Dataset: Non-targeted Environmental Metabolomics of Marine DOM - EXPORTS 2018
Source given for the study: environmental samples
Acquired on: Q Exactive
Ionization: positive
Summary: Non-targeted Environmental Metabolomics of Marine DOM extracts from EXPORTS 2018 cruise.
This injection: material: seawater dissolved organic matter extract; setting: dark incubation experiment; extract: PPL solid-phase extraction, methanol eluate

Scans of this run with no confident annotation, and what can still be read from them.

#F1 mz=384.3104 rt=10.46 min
81.070, 12 "C6H9+"
83.086, 14 "C6H11+"
88.039, 25 "C3H6NO2+"
89.060, 54
93.070, 10 "C7H9+"
95.049, 9 "C6H7O+"
95.086, 17 "C7H11+"
97.065, 12 "C6H9O+"
109.101, 28 "C8H13+"
113.060, 8 "C6H9O2+"
121.065, 68 "C8H9O+"
121.101, 16
122.068, 37
123.042, 16
123.080, 12
123.117, 13 "C9H15+"
133.086, 24
134.089, 11
135.079, 9
137.058, 10
137.096, 10 "C9H13O+"
149.096, 8 "C10H13O+"
165.091, 33 "C10H13O2+"
166.095, 24
261.163, 17
271.154, 26
272.158, 50
278.284, 11 "C19H36N+ (loss of C3H6O4)"
316.195, 10
324.291, 24 "C20H38NO2+ (loss of C2H4O2)"
338.305, 24 "C21H40NO2+ (loss of CH2O2)"
343.132, 15
343.223, 27
349.275, 9 "C22H37O3+ (loss of H2O + NH3)"
367.284, 9 "C22H39O4+ (loss of NH3)"
384.310, 100 "precursor"
Annotation?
Tentative composition C22H42NO4+. Estimated probability 0.79.

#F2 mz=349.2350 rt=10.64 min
81.070, 1 "C6H9+"
85.065, 1 "C5H9O+"
85.101, 2 "C6H13+"
89.060, 5
95.086, 2 "C7H11+"
97.065, 2 "C6H9O+"
99.044, 1 "C5H7O2+"
105.070, 1 "C8H9+"
107.086, 2 "C8H11+"
109.065, 1 "C7H9O+"
109.101, 2 "C8H13+"
111.044, 1 "C6H7O2+"
111.080, 1 "C7H11O+"
113.059, 1 "C6H9O2+"
121.101, 1
123.042, 1 "C5H8NaO2+"
123.081, 2
123.117, 1 "C9H15+"
133.086, 2
133.101, 1 "C10H13+"
135.117, 1 "C10H15+"
139.075, 1 "C8H11O2+"
149.023, 1
151.096, 1 "C6H15O4+ (loss of C13H19Na)"
173.132, 1 "C13H17+ (loss of C6H17NaO4)"
195.122, 2
281.135, 1
289.140, 1
289.214, 1 "C17H30NaO2+ (loss of C2H4O2)"
291.121, 3
291.157, 2 "C15H24NaO4+ (loss of C4H10)"
291.228, 4
299.199, 1
317.212, 1
331.228, 1
349.235, 100 "precursor"
Annotation?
Tentative composition C19H34NaO4+. Estimated probability 0.75.

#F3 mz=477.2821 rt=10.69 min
81.070, 3 "C6H9+"
89.060, 2
93.070, 3 "C7H9+"
95.085, 5 "C7H11+"
97.065, 6 "C6H9O+"
98.067, 2
99.044, 4 "C5H7O2+"
101.060, 3 "C5H9O2+"
107.085, 3 "C8H11+"
109.065, 3 "C7H9O+"
109.101, 5 "C8H13+"
113.059, 3 "C6H9O2+"
119.085, 2 "C9H11+"
121.101, 3
123.042, 12 "C5H8NaO2+"
123.080, 5
133.101, 2 "C10H13+"
137.057, 7 "C6H10NaO2+"
165.089, 2 "C8H14NaO2+"
179.068, 2 "C8H12NaO3+"
181.084, 4 "C8H14NaO3+"
193.083, 6 "C9H14NaO3+"
197.079, 4 "C8H14NaO4+"
211.092, 2
223.094, 2 "C10H16NaO4+"
237.109, 3 "C11H18NaO4+"
249.182, 5 "C14H26NaO2+"
255.118, 2
333.203, 2 "C18H30NaO4+ (loss of C7H12O3)"
341.203, 2
403.284, 3
415.362, 2
417.298, 4
419.274, 6
459.345, 3
477.280, 100 "precursor"
What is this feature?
Tentative composition C25H42NaO7+. Estimated probability 0.54.

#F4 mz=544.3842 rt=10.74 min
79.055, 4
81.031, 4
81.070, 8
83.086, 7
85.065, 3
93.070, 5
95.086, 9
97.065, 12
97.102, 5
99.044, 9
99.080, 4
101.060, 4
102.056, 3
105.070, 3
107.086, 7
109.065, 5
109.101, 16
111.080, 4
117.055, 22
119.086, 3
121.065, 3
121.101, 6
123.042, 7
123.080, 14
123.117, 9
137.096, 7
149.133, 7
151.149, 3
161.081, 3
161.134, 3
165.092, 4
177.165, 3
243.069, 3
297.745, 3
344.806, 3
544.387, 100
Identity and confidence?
Candidate ion formulas, none certain: C29H54NO8+, score 0.77. If C29H54NO8+: assigned ions: 161.081 C7H13O4+, 151.149 C11H19+, 149.133 C11H17+, 137.096 C9H13O+, 123.117 C9H15+, 121.065 C8H9O+, 119.086 C9H11+, 117.055 C5H9O3+, 111.080 C7H11O+, 109.101 C8H13+, 109.065 C7H9O+, 107.086 C8H11+, 105.070 C8H9+, 101.060 C5H9O2+, 99.080 C6H11O+, 99.044 C5H7O2+, 97.102 C7H13+, 97.065 C6H9O+, 95.086 C7H11+, 93.070 C7H9+, 85.065 C5H9O+, 83.086 C6H11+, 81.070 C6H9+, 79.055 C6H7+. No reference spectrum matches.

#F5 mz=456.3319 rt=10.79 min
81.070, 3 "C6H9+"
83.086, 4 "C6H11+"
93.070, 3 "C7H9+"
95.085, 9 "C7H11+"
97.065, 6 "C6H9O+"
97.101, 4 "C7H13+"
99.045, 3 "C5H7O2+"
99.080, 3 "C6H11O+"
101.060, 5 "C5H9O2+"
107.085, 5 "C8H11+"
109.065, 4 "C7H9O+"
109.101, 16 "C8H13+"
111.080, 3 "C7H11O+"
117.055, 14 "C5H9O3+"
119.086, 3 "C9H11+"
121.064, 3 "C8H9O+"
121.101, 5
123.042, 7
123.081, 8
123.117, 12 "C9H15+"
125.096, 3 "C8H13O+"
135.117, 3 "C10H15+"
137.096, 2 "C9H13O+"
147.116, 3 "C11H15+"
149.133, 5 "C11H17+"
151.148, 5 "C11H19+"
155.108, 3 "C9H15O2+"
159.117, 4 "C12H15+"
165.091, 3 "C10H13O2+"
209.079, 3
221.117, 3 "C13H17O3+"
238.112, 3
299.149, 5 "C15H23O6+ (loss of C10H23N)"
403.318, 3
421.334, 3
456.332, 100 "precursor"
Identity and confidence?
Tentative composition C25H46NO6+. Estimated probability 0.54.

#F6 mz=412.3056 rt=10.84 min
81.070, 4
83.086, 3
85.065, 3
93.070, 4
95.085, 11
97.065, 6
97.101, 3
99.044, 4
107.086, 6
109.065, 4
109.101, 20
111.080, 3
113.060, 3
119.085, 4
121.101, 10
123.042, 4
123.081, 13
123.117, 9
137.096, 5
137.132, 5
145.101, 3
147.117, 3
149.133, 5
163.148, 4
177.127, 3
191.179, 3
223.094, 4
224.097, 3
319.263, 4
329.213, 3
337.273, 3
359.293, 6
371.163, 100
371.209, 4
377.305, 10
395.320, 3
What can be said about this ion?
Small ions: 149.133 C11H17+, 137.096 C9H13O+, 123.117 C9H15+, 109.101 C8H13+, 107.086 C8H11+, 97.065 C6H9O+, 95.085 C7H11+. Formula: undetermined. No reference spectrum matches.

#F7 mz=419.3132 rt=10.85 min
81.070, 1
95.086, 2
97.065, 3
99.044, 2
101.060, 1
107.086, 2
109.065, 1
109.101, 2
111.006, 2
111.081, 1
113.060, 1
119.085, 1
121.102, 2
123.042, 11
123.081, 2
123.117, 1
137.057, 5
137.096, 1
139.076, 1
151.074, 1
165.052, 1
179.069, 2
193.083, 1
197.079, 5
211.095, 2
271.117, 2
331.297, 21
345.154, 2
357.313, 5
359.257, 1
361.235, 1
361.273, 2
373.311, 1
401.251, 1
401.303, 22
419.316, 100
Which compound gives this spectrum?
Mass differences fit H2O to 401.303. Small ions: 113.060 C6H9O2+, 109.101 C8H13+, 107.086 C8H11+, 99.044 C5H7O2+, 97.065 C6H9O+, 95.086 C7H11+, 81.070 C6H9+. Candidate ion formulas, none certain: C24H44NaO4+, score 0.49. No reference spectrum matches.

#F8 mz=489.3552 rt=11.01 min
83.086, 2 "C6H11+"
93.070, 2 "C7H9+"
97.065, 4 "C6H9O+"
99.045, 2 "C5H7O2+"
107.085, 2 "C8H11+"
109.065, 2 "C7H9O+"
109.101, 3 "C8H13+"
121.101, 4
123.042, 12 "C5H8NaO2+"
123.081, 5
123.117, 3 "C9H15+"
125.060, 2 "C7H9O2+"
133.101, 2 "C10H13+"
137.057, 6 "C6H10NaO2+"
137.096, 2 "C9H13O+"
139.076, 2 "C8H11O2+"
179.069, 2 "C8H12NaO3+"
181.084, 3 "C8H14NaO3+"
193.084, 5 "C9H14NaO3+"
195.100, 2 "C9H16NaO3+"
197.079, 7 "C8H14NaO4+"
207.098, 3 "C10H16NaO3+"
207.136, 2 "C11H20NaO2+"
209.079, 6 "C9H14NaO4+"
211.094, 3 "C9H16NaO4+"
233.736, 2
237.108, 2
267.121, 5 "C12H20NaO5+"
329.157, 2
401.340, 40 "C25H46NaO2+ (loss of C3H4O3)"
427.356, 10 "C27H48NaO2+ (loss of CH2O3)"
431.354, 2
443.353, 2
471.346, 25 "C28H48NaO4+ (loss of H2O)"
471.408, 3
489.356, 100 "precursor"
Annotation?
Tentative composition C28H50NaO5+. Estimated probability 0.56.

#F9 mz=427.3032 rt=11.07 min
81.070, 3 "C6H9+"
95.086, 6 "C7H11+"
97.065, 3 "C6H9O+"
107.085, 3 "C8H11+"
109.101, 6 "C8H13+"
110.104, 2
121.062, 2 "C6H10NaO+"
121.101, 3
123.042, 12 "C5H8NaO2+"
123.081, 6
123.117, 4 "C9H15+"
125.021, 3 "C4H6NaO3+"
137.057, 4 "C6H10NaO2+"
137.096, 2 "C9H13O+"
179.068, 2
179.105, 3 "C9H16NaO2+"
181.083, 3 "C8H14NaO3+"
183.063, 2 "C7H12NaO4+"
193.083, 2
195.099, 4 "C9H16NaO3+"
197.078, 4 "C8H14NaO4+"
209.079, 5
223.094, 3
237.110, 6
247.148, 4
250.136, 6
267.121, 3
276.033, 3
295.151, 3
303.020, 3
313.040, 3
328.065, 2
384.945, 2
410.372, 4
411.969, 2
427.303, 100 "precursor"
Which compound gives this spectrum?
Tentative composition C22H44NaO6+. Estimated probability 0.56.

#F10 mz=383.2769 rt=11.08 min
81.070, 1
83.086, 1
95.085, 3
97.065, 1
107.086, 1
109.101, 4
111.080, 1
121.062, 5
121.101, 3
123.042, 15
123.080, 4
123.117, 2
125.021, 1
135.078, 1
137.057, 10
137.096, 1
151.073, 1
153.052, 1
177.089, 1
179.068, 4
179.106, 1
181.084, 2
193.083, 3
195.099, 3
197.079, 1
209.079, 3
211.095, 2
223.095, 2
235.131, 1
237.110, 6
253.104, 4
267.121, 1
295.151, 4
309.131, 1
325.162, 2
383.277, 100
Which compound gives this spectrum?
Small ions: 137.096 C9H13O+, 123.117 C9H15+, 111.080 C7H11O+, 109.101 C8H13+, 107.086 C8H11+, 97.065 C6H9O+, 95.085 C7H11+, 83.086 C6H11+, 81.070 C6H9+. Formula: undetermined. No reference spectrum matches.

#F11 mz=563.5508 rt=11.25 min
79.054, 7 "C6H7+"
81.070, 10 "C6H9+"
83.086, 20 "C6H11+"
93.070, 8 "C7H9+"
95.086, 19 "C7H11+"
97.065, 15 "C6H9O+"
97.101, 19 "C7H13+"
99.044, 7 "C5H7O2+"
107.086, 9 "C8H11+"
109.101, 14 "C8H13+"
111.080, 10 "C7H11O+"
111.117, 13 "C8H15+"
121.101, 11
123.042, 38
123.080, 9
123.117, 8 "C9H15+"
128.107, 7 "C7H14NO+"
135.117, 11 "C10H15+"
137.058, 10
149.059, 11 "C9H9O2+"
149.132, 9 "C11H17+"
150.064, 6
181.083, 10
193.083, 9
195.100, 8
197.078, 7
207.099, 7
209.078, 8
211.094, 8
237.110, 10
247.242, 19 "C18H31+"
265.253, 24 "C18H33O+"
282.280, 100 "C18H36NO+"
333.276, 7
447.342, 6
503.405, 10
Identity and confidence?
A weak lead: FA 18:1 amide, C18H35NO, [2M+H]+. Another ion of the same compound would help confirm this. Estimated probability 0.56.

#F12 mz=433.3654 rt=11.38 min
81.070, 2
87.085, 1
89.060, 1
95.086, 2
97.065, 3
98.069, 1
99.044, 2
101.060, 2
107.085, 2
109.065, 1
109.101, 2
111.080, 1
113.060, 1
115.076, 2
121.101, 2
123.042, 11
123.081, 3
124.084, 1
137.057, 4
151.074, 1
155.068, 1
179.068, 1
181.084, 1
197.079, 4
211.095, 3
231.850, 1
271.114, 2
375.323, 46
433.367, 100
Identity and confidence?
Small ions: 97.065 C6H9O+. Formula: undetermined. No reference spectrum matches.

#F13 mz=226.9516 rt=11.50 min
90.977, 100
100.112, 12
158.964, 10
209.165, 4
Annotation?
Likely inorganic or metal-containing ion. Estimated probability 0.80.

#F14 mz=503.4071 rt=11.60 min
95.086, 2 "C7H11+"
97.065, 2 "C6H9O+"
99.045, 1 "C5H7O2+"
108.098, 1
109.101, 2 "C8H13+"
110.028, 1
113.060, 1 "C6H9O2+"
121.101, 1
123.042, 6 "C5H8NaO2+"
123.081, 2
123.117, 1 "C9H15+"
137.057, 4 "C6H10NaO2+"
159.118, 1
162.998, 1
165.052, 1 "C7H10NaO3+"
181.084, 2 "C8H14NaO3+"
193.083, 2 "C9H14NaO3+"
195.099, 1 "C9H16NaO3+"
197.079, 2 "C8H14NaO4+"
209.079, 1 "C9H14NaO4+"
221.118, 1
223.094, 1 "C10H16NaO4+"
223.889, 1
237.110, 2 "C11H18NaO4+"
255.122, 1
291.229, 1 "C17H32NaO2+"
327.925, 1
415.391, 15 "C27H52NaO+ (loss of C3H4O3)"
441.408, 3 "C29H54NaO+ (loss of CH2O3)"
445.371, 2
457.401, 2 "C29H54NaO2+ (loss of CH2O2)"
485.398, 15 "C30H54NaO3+ (loss of H2O)"
485.464, 2
503.408, 100 "precursor"
Best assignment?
Likely formula C30H56O4 ([M+Na]+, ion C30H56NaO4+). Estimated probability 0.81.

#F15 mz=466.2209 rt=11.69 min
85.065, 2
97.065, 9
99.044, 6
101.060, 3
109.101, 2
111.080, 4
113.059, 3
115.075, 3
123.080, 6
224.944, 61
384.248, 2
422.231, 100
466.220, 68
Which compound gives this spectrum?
Mass differences fit CO2 to 422.231. Small ions: 99.044 C5H7O2+, 97.065 C6H9O+. Formula: undetermined. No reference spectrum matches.

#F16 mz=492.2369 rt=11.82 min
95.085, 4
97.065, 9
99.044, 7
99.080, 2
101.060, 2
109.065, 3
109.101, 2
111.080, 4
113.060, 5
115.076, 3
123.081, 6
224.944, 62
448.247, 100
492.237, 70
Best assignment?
Mass differences fit CO2 to 448.247. Small ions: 99.044 C5H7O2+, 97.065 C6H9O+. Candidate ion formulas, none certain: C21H38N3O8S+, score 0.08. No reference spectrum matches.
